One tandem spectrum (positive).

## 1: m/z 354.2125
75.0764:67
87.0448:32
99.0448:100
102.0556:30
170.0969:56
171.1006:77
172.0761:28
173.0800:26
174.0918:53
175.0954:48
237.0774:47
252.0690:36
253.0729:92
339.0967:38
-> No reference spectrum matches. No confident formula. Small ions: 102.0556 C4H8NO2+, 99.0448 C5H7O2+, 87.0448 C4H7O2+. Eluted at 688 s.

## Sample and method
Source given for the study: environmental samples
Material: fracking fluid
Method: amino acid targeted analysis
Project: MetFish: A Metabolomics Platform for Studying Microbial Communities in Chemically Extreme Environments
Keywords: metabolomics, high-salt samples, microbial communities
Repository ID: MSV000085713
